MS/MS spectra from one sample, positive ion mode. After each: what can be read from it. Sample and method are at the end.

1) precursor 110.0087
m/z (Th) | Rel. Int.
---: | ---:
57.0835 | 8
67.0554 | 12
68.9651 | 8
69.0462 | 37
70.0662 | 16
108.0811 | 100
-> Formula: undetermined. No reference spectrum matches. Elutes at 8.2 min.

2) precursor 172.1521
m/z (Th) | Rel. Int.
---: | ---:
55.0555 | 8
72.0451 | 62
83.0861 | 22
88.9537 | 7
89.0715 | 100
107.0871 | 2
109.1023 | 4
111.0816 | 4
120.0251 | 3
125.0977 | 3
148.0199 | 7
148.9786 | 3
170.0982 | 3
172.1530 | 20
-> Likely formula C9H18N2O ([M+H]+, ion C9H19N2O+). What was isolated is the M+1 isotope of that ion. Elutes at 8.4 min.

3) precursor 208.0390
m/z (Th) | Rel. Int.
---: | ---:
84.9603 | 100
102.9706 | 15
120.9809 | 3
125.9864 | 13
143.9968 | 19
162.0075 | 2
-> Reads as calcium adduct ion (CaC7H10N3O2+). Elutes at 8.5 min.

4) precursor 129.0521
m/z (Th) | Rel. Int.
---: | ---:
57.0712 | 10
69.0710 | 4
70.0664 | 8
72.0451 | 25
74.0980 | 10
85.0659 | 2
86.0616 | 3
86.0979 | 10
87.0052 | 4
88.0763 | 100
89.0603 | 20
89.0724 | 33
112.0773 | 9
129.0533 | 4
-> Low-mass fragments fit 89.0603 C4H9O2+, 72.0451 C3H6NO+, 57.0712 C4H9+. Possible markers: 89.0603 (polyethylene glycol unit). Formula: undetermined. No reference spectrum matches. Elutes at 8.5 min.

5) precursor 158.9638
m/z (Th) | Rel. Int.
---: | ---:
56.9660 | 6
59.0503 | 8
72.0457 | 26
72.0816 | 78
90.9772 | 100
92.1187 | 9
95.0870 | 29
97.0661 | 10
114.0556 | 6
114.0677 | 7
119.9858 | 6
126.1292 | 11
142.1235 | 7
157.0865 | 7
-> Formula: undetermined. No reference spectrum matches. Elutes at 8.3 min.

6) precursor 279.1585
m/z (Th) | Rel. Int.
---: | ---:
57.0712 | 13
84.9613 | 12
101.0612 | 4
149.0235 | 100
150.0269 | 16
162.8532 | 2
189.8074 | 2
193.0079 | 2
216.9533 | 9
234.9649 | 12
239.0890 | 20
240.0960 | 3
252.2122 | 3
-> Likely formula C16H22O4 ([M+H]+, ion C16H23O4+). Elutes at 8.2 min.
Ranked candidates for C16H22O4 [M+H]+: 0.44 Dibutyl phthalate, CCCCOC(=O)c1ccccc1C(=O)OCCCC | 0.10 O=C1CCC2(CC1)OOC1(O2)C2CC3CC(C2)CC1C3 | 0.08 Diisobutyl phthalate, CC(C)COC(=O)c1ccccc1C(=O)OCC(C)C | 0.04 Butyl isobutyl phthalate, CCCCOC(=O)c1ccccc1C(=O)OCC(C)C | 0.04 Octyl hydrogen phthalate, CCCCCCCCOC(=O)c1ccccc1C(=O)O | 0.30 not listed
Peak formulas, by exact mass: 57.0712: C4H9+ | 149.0235: C8H5O3+ (C8H18O lost)

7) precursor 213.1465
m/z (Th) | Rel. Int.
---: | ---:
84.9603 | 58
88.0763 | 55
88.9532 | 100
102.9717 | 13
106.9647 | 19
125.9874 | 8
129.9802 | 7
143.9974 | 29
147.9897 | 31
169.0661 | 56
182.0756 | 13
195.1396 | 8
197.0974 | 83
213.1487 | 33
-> Ion formula probably C12H21O3+. The call may need more than this one scan. Some main peaks are unassigned, so the spectrum may be mixed. Elutes at 8.4 min.

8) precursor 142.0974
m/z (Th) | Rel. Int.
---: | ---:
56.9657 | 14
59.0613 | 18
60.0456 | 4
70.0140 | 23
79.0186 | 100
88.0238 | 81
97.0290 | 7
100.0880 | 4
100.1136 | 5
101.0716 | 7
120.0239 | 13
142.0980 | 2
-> Likely formula C6H11N3O ([M+H]+, ion C6H12N3O+). Some main peaks are unassigned, so the spectrum may be mixed. Elutes at 8.5 min.

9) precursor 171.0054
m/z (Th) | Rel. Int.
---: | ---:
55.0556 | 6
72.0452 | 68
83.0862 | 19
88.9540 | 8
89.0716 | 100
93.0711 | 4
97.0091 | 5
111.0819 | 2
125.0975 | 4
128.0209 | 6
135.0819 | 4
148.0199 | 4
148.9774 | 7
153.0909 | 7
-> Formula: undetermined. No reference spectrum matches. Elutes at 8.5 min.

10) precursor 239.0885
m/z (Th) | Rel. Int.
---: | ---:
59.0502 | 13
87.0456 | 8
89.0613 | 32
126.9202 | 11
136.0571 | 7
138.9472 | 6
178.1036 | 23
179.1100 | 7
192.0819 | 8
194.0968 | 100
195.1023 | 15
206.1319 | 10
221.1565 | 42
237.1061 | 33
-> Low-mass fragments fit 89.0613 C4H9O2+, 87.0456 C4H7O2+, 59.0502 C3H7O+. Possible markers: 89.0613 (polyethylene glycol unit). Formula: undetermined. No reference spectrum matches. Elutes at 8.2 min.

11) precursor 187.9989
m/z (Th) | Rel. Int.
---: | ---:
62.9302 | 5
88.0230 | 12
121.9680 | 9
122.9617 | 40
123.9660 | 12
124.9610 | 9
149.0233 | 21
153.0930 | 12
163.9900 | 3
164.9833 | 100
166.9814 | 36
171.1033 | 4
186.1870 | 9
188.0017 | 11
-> Reads as inorganic or metal-containing ion. Elutes at 8.5 min.

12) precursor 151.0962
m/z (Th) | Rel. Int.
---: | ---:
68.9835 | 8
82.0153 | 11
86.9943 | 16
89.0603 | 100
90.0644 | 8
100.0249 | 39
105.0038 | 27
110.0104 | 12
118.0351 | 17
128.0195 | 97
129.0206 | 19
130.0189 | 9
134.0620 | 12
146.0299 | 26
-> Likely Triethylene glycol, OCCOCCOCCO (C6H14O4, [M+H]+). Some main peaks are unassigned, so the spectrum may be mixed. Elutes at 8.1 min.

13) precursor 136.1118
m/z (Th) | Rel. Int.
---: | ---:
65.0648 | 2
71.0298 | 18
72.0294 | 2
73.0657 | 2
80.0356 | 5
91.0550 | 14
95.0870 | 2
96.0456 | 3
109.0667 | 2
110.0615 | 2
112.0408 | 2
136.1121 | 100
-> Composition C9H14N+; not identified further. Elutes at 8.4 min.

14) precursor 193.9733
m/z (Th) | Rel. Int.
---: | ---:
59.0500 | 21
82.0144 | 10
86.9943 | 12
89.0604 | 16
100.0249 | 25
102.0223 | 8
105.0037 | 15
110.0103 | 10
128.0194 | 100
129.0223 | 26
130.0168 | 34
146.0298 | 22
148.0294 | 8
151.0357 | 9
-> Formula: undetermined. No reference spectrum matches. Elutes at 8.4 min.

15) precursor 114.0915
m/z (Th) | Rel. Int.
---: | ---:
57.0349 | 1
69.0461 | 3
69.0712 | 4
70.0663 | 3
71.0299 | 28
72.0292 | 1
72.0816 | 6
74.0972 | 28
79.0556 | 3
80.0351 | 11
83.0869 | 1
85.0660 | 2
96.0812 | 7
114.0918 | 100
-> Likely formula C6H11NO ([M+H]+, ion C6H12NO+). Elutes at 8.5 min.
Ranked candidates for C6H11NO [M+H]+: 0.39 Caprolactam, OC1=NCCCCC1 | 0.03 azepan-4-one, O=C1CCCNCC1 | 0.03 2-Acetylpyrrolidine, CC(=O)C1CCCN1 | 0.55 not listed
Peak formulas, by exact mass: 57.0349: C3H5O+ (C3H7N lost) | 69.0712: C5H9+ (CH3NO lost) | 70.0663: C4H8N+ (C2H4O lost) | 72.0816: C4H10N+ (C2H2O lost) | 79.0556: C6H7+ (H2O + NH3 lost) | 85.0660: C5H9O+ (CH3N lost) | 96.0812: C6H10N+ (H2O lost) | 114.0918: C6H12NO+ (precursor)

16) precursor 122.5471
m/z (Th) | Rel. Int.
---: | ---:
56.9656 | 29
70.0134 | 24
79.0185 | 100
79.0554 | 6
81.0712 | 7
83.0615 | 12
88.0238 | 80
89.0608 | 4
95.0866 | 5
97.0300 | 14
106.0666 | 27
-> Formula: undetermined. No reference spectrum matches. Elutes at 8.3 min.

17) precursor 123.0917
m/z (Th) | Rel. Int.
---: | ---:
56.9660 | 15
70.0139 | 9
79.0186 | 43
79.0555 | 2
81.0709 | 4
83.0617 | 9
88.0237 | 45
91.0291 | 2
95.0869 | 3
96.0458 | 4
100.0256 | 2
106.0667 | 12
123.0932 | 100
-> Ion formula probably C7H11N2+. The call may need more than this one scan. Elutes at 8.5 min.

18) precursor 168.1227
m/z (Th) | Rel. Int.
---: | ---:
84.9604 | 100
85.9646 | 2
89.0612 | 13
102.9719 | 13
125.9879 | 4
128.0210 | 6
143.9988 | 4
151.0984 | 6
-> Composition C6H18NO4+; not identified further. Some main peaks are unassigned, so the spectrum may be mixed. Elutes at 8.5 min.

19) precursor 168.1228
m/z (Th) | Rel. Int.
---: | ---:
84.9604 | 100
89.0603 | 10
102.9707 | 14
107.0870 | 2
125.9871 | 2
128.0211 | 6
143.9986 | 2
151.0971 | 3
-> Composition C6H18NO4+; not identified further. Some main peaks are unassigned, so the spectrum may be mixed. Elutes at 8.1 min.

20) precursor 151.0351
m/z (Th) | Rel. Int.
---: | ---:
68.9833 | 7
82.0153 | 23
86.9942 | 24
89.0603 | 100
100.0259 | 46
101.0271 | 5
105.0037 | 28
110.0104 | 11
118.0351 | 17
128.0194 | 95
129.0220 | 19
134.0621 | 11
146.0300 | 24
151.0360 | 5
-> Reads as magnesium adduct ion (MgC5H7N2O2+). Elutes at 8.1 min.

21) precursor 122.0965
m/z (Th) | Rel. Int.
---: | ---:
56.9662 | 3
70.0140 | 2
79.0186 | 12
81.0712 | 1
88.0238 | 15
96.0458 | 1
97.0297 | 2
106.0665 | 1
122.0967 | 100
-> Composition C8H12N+; not identified further. This scan alone may not settle the call. Elutes at 8.3 min.

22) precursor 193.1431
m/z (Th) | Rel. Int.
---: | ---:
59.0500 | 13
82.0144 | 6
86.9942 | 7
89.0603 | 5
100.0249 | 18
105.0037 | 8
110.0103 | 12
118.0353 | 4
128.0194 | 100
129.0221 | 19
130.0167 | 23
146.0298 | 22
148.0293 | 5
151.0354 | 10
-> Low-mass fragments fit 89.0603 C4H9O2+, 59.0500 C3H7O+. Formula: undetermined. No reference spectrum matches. Elutes at 8.4 min.

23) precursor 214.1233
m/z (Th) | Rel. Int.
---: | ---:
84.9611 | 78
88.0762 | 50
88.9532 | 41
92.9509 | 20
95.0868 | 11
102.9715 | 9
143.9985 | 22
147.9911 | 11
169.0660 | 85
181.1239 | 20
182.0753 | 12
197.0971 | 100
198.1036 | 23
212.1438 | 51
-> Losses from the precursor: NH3 to 197.0971, C2H7N to 169.0660. Low-mass fragments fit 95.0868 C7H11+. Formula: undetermined. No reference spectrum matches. Elutes at 8.4 min.

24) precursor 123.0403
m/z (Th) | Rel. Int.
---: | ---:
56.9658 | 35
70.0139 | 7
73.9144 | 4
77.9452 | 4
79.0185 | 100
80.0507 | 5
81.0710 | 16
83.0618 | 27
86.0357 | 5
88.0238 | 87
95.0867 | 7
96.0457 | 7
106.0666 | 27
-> Formula: undetermined. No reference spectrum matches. Elutes at 8.5 min.

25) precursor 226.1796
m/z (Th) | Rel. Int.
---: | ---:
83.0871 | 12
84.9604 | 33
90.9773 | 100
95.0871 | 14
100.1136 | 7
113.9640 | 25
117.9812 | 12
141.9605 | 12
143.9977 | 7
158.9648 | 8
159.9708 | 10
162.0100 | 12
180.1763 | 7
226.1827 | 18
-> Ion formula probably C13H24NO2+. This scan alone may not settle the call. Some main peaks are unassigned, so the spectrum may be mixed. Elutes at 8.1 min.

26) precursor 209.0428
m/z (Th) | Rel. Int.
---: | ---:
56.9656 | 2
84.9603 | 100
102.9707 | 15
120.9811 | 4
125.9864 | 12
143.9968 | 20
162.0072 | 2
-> Reads as inorganic or metal-containing ion. Elutes at 8.4 min.

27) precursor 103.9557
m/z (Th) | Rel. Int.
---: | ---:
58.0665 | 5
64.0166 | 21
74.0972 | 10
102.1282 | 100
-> Formula: undetermined. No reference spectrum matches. Elutes at 8.4 min.

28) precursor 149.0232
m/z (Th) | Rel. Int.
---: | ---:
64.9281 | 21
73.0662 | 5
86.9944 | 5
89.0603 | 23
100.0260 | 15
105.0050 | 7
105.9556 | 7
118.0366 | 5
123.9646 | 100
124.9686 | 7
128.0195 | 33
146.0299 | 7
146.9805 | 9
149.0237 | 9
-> Ion formula probably C8H5O3+. The call may need more than this one scan. Some main peaks are unassigned, so the spectrum may be mixed. Elutes at 8.2 min.

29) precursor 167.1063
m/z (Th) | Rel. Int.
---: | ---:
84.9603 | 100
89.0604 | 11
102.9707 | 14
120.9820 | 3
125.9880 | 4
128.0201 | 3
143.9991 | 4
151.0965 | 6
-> Ion formula probably C10H15O2+. Some main peaks are unassigned, so the spectrum may be mixed. Elutes at 8.6 min.

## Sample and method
Species named by the depositors: Law enforcement seizures, Powder
Preparation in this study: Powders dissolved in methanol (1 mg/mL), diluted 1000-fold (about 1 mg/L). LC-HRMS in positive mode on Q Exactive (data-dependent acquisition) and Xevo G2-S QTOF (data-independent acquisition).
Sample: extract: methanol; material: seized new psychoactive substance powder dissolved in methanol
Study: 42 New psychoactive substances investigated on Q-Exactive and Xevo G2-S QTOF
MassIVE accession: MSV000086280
